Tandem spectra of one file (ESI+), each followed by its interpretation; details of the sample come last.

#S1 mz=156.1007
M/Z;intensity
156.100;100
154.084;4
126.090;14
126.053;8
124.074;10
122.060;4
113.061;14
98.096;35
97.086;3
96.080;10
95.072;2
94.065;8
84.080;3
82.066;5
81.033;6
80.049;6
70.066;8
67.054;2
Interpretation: [M+H]+ of C8H13NO2; best candidate, uncertain: Arecoline, COC(=O)C1=CCCN(C)C1. Confidence 0.68. Elutes at 0.3 min.
Fragment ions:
67.054 C5H7+ (loss of C3H7NO2)
70.066 C4H8N+ (loss of C4H6O2)
80.049 C5H6N+ (loss of C3H8O2)
81.033 C5H5O+ (loss of C3H9NO)
82.066 C5H8N+ (loss of C3H6O2)
84.080 C5H10N+ (loss of C3H4O2)
94.065 C6H8N+ (loss of C2H6O2)
96.080 C6H10N+ (loss of C2H4O2)
98.096 C6H12N+ (loss of C2H2O2)
122.060 C7H8NO+ (loss of CH6O)
124.074 C7H10NO+ (loss of CH4O)
126.053 C6H8NO2+ (loss of C2H6)
126.090 C7H12NO+ (loss of CH2O)
156.100 C8H14NO2+ (precursor)
Candidates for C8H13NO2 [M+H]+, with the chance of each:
Arecoline, COC(=O)C1=CCCN(C)C1, p=0.68
methyl 1-methyl-3,6-dihydro-2H-pyridine-4-carboxylate, COC(=O)C1=CCN(C)CC1, p=0.03
7-methyl-2-oxa-7-azaspiro[4.4]nonan-1-one, CN1CCC2(CCOC2=O)C1, p=0.03
methyl 1,5-dimethyl-2,5-dihydropyrrole-3-carboxylate, COC(=O)C1=CC(C)N(C)C1, p=0.03
other, p=0.23

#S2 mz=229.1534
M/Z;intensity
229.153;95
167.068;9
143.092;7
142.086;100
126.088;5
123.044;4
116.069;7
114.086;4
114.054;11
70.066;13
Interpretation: [M]+ of C11H21N2O3; best candidate, uncertain: Tmap, CC(C(=O)N1CCCC1C(=O)[O-])[N+](C)(C)C. Confidence 0.66. Elutes at 0.4 min.
Fragment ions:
70.066 C4H8N+ (loss of C7H13NO3)
114.054 C5H8NO2+ (loss of C6H13NO)
116.069 C5H10NO2+ (loss of C6H11NO)
123.044 C7H7O2+ (loss of C4H14N2O)
142.086 C7H12NO2+ (loss of C4H9NO)
229.153 C11H21N2O3+ (precursor)
Candidates, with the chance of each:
Tmap, CC(C(=O)N1CCCC1C(=O)[O-])[N+](C)(C)C as [M]+, p=0.66
C[N+](C)(C)CCC(=O)N1CCCC1C(=O)O as [M]+ (in silico), p=0.03
other, p=0.31

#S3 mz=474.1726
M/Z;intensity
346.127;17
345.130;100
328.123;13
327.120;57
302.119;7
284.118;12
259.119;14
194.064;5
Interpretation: Likely Folinic acid, Nc1nc(=O)c2c([nH]1)NCC(CNc1ccc(C(=O)NC(CCC(=O)O)C(=O)O)cc1)N2C=O (C20H23N7O7, [M+H]+). Class: Carboxylic acids and derivatives. Confidence 0.75. Elutes at 1.0 min.
Candidates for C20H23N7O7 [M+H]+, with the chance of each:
Folinic acid, Nc1nc(=O)c2c([nH]1)NCC(CNc1ccc(C(=O)NC(CCC(=O)O)C(=O)O)cc1)N2C=O, p=0.75
CN1C(=O)c2nc(N)nc(=O)n2CC1CNc1ccc(C(=O)NC(CCC(=O)O)C(=O)O)cc1, p=0.05
10-Formyltetrahydrofolate, Nc1nc2c(c(=O)[nH]1)NC(CN(C=O)c1ccc(C(=O)NC(CCC(=O)O)C(=O)O)cc1)CN2, p=0.03
other, p=0.17

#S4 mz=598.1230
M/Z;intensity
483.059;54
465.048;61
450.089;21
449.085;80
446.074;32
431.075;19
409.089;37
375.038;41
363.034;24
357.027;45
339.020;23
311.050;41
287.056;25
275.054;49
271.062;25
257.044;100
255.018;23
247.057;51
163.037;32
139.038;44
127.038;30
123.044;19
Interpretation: Formula candidates: C28H24NO14+ 0.11. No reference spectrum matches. Elutes at 1.5 min.

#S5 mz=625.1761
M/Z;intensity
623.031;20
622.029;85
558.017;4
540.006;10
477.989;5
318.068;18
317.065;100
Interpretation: Composition C28H33O16+; not identified further. Elutes at 3.9 min.

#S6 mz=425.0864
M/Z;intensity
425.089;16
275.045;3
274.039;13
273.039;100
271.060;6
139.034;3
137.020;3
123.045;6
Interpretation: Tentatively O=c1oc2cc(O)c3c(c2c2cc(O)c(O)cc12)OC(c1ccc(O)c(O)c1)C(O)C3 or a related isomer (C22H16O9, [M+H]+). Class: Flavonoids. Confidence 0.51. Elutes at 4.1 min.
Fragment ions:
271.060 C15H11O5+ (loss of C7H6O4)
273.039 C14H9O6+ (loss of C8H8O3)
425.089 C22H17O9+ (precursor)
Candidates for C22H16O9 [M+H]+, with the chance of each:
O=c1oc2cc(O)c3c(c2c2cc(O)c(O)cc12)OC(c1ccc(O)c(O)c1)C(O)C3, p=0.35
other, p=0.65

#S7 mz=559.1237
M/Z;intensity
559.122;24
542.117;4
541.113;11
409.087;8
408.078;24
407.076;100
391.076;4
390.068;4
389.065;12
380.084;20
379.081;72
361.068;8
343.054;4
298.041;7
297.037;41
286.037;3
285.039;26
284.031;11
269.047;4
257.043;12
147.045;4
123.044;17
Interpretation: Ion C30H23O11+, likely [M+H]+ of C30H22O11; structure open. Confidence 0.83. Elutes at 4.2 min.
Fragment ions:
123.044 C7H7O2+
257.043 C14H9O5+
285.039 C15H9O6+
297.037 C16H9O6+
343.054 C21H11O5+
361.068 C21H13O6+ (loss of C9H10O5)
379.081 C21H15O7+ (loss of C9H8O4)
389.065 C22H13O7+ (loss of C8H10O4)
407.076 C22H15O8+ (loss of C8H8O3)
541.113 C30H21O10+ (loss of H2O)
559.122 C30H23O11+ (precursor)
Candidates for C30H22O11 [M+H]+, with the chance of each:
Abiesinol A, O=C1Oc2cc(O)c3c(c2C12c1c(O)cc(O)cc1OC2c1ccc(O)cc1)OC(c1ccc(O)c(O)c1)C(O)C3, p=0.38
other, p=0.62

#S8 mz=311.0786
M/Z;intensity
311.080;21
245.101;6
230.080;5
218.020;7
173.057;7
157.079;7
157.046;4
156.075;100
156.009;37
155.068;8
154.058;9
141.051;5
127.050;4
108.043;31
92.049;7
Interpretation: Likely Sulfadimethoxine, COc1cc(NS(=O)(=O)c2ccc(N)cc2)nc(OC)n1 (C12H14N4O4S, [M+H]+). Class: Benzene and substituted derivatives. Confidence 0.79. Elutes at 4.4 min.
Fragment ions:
92.049 C6H6N+
108.043 C6H6NO+
154.058 C6H8N3O2+ (loss of C6H7NO2S)
155.068 C8H11O3+ (loss of C4H4N4OS)
156.009 C6H6NO2S+ (loss of C6H9N3O2)
156.075 C6H10N3O2+ (loss of C6H5NO2S)
245.101 C12H13N4O2+ (loss of H2O2S)
311.080 C12H15N4O4S+ (precursor)
Candidates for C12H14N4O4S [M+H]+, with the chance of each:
Sulfadimethoxine, COc1cc(NS(=O)(=O)c2ccc(N)cc2)nc(OC)n1, p=0.79
sulphamoprine, COc1cc(OC)nc(NS(=O)(=O)c2ccc(N)cc2)n1, p=0.09
Sulfadoxine, COc1ncnc(NS(=O)(=O)c2ccc(N)cc2)c1OC, p=0.05
other, p=0.07

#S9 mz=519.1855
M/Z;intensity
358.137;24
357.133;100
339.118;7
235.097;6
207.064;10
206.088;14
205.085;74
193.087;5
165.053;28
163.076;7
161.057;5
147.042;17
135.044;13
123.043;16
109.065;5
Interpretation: Ion formula probably C26H31O11+. Confidence 0.70. Elutes at 4.4 min.
Fragment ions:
109.065 C7H9O+
123.043 C7H7O2+
135.044 C8H7O2+
147.042 C9H7O2+
161.057 C10H9O2+
163.076 C10H11O2+
165.053 C9H9O3+
205.085 C12H13O3+
207.064 C11H11O4+
235.097 C13H15O4+
339.118 C20H19O5+ (loss of C6H12O6)
357.133 C20H21O6+ (loss of C6H10O5)

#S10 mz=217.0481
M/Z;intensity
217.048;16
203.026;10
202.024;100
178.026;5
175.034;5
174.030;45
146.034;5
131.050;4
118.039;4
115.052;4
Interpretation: Likely Bergapten, COc1c2ccoc2cc2oc(=O)ccc12 or a close isomer (C12H8O4, [M+H]+). Class: Coumarins and derivatives. Confidence 0.75. Elutes at 5.2 min.
Candidates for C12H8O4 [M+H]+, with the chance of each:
Bergapten, COc1c2ccoc2cc2oc(=O)ccc12, p=0.46
methoxsalen, COc1c2occc2cc2ccc(=O)oc12, p=0.06
4-methoxyfuro[2,3-f]chromen-7-one, COc1cc2oc(=O)ccc2c2occc12, p=0.06
other, p=0.42

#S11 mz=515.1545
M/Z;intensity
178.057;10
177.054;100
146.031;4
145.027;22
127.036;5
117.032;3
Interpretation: Ion formula probably C26H27O11+. Class: Cinnamic acids and derivatives. Confidence 0.90. Elutes at 5.4 min.
Fragment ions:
145.027 C9H5O2+
177.054 C10H9O3+

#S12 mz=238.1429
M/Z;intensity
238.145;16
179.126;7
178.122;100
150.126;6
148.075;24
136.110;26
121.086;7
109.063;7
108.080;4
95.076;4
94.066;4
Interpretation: Ion C13H20NO3+, likely [M+H]+ of C13H19NO3; structure open. Confidence 0.85. Elutes at 5.5 min.
Fragment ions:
94.066 C6H8N+ (loss of C7H12O3)
108.080 C7H10N+ (loss of C6H10O3)
109.063 C7H9O+ (loss of C6H11NO2)
121.086 C5H13O3+ (loss of C8H7N)
136.110 C9H14N+ (loss of C4H6O3)
148.075 C9H10NO+ (loss of C4H10O2)
150.126 C10H16N+ (loss of C3H4O3)
178.122 C11H16NO+ (loss of C2H4O2)

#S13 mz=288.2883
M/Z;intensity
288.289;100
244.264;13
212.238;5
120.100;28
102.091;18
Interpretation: Tentatively dodecyl-bis(2-hydroxyethyl)-methylazanium, CCCCCCCCCCCC[N+](C)(CCO)CCO or a related isomer (C17H38NO2, [M]+). Class: Organonitrogen compounds. Confidence 0.55. Elutes at 5.8 min.
Fragment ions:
102.091 C5H12NO+ (loss of C12H26O)
120.100 C5H14NO2+ (loss of C12H24)
212.238 C14H30N+ (loss of C3H8O2)
244.264 C15H34NO+ (loss of C2H4O)
288.289 C17H38NO2+ (precursor)
Candidates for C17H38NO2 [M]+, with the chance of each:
dodecyl-bis(2-hydroxyethyl)-methylazanium, CCCCCCCCCCCC[N+](C)(CCO)CCO, p=0.55
other, p=0.45

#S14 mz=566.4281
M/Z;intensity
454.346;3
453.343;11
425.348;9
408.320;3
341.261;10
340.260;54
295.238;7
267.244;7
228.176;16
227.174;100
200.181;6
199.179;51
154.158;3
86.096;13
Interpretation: Tentatively Viscumamide, CCC(C)C1NC(=O)C(CC(C)C)NC(=O)C(C(C)CC)NC(=O)C(CC(C)C)NC(=O)C(CC(C)C)NC1=O or a related isomer (C30H55N5O5, [M+H]+). Class: Carboxylic acids and derivatives. Confidence 0.52. Elutes at 7.2 min.
Fragment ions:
86.096 C5H12N+
199.179 C11H23N2O+
227.174 C12H23N2O2+
267.244 C16H31N2O+
340.260 C18H34N3O3+
Candidates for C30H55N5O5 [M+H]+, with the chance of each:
CC(C)CC1NC(=O)C(CC(C)C)NC(=O)C(CC(C)C)NC(=O)C(CC(C)C)NC(=O)C(CC(C)C)NC1=O, p=0.19
Viscumamide, CCC(C)C1NC(=O)C(CC(C)C)NC(=O)C(C(C)CC)NC(=O)C(CC(C)C)NC(=O)C(CC(C)C)NC1=O, p=0.13
Clavatustide C, CCC(C)C1NC(=O)C(CC(C)C)NC(=O)C(CC(C)C)NC(=O)C(CC(C)C)NC(=O)C(C(C)CC)NC1=O, p=0.07
Cyclo-(L-Ile-Leu-Leu-Leu-Leu), CCC(C)C1NC(=O)C(CC(C)C)NC(=O)C(CC(C)C)NC(=O)C(CC(C)C)NC(=O)C(CC(C)C)NC1=O, p=0.07
other, p=0.54

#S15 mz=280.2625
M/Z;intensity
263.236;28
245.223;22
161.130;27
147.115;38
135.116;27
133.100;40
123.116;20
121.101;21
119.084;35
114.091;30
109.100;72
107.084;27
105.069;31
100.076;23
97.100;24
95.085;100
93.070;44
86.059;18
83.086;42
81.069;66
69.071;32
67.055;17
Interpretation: Composition C18H34NO+; not identified further. Confidence 0.99. Elutes at 8.0 min.
Fragment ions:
67.055 C5H7+
69.071 C5H9+
81.069 C6H9+ (loss of C12H25NO)
83.086 C6H11+ (loss of C12H23NO)
86.059 C4H8NO+ (loss of C14H26)
93.070 C7H9+ (loss of C11H25NO)
95.085 C7H11+ (loss of C11H23NO)
97.100 C7H13+ (loss of C11H21NO)
100.076 C5H10NO+ (loss of C13H24)
105.069 C8H9+ (loss of C10H25NO)
107.084 C8H11+ (loss of C10H23NO)
109.100 C8H13+ (loss of C10H21NO)
114.091 C6H12NO+ (loss of C12H22)
119.084 C9H11+ (loss of C9H23NO)
121.101 C9H13+ (loss of C9H21NO)
123.116 C9H15+ (loss of C9H19NO)
133.100 C10H13+ (loss of C8H21NO)
135.116 C10H15+ (loss of C8H19NO)
147.115 C11H15+ (loss of C7H19NO)
245.223 C18H29+ (loss of H2O + NH3)
263.236 C18H31O+ (loss of NH3)

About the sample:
Source given for the study: food metagenome
Instrument: maXis
Study design: A large collection of diverse food and beverage samples analysed by untargeted LC-MS/MS under the Global FoodOmics protocol. The data are used to build a food chemical inventory and molecular family trees (Qemistree). There is no experimental intervention.
Preparation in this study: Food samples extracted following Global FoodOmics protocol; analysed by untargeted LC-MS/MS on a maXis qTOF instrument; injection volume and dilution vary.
Method: dilution 1x
Material: husk of betel nut
Study: GFOP - subsets - Qemistree
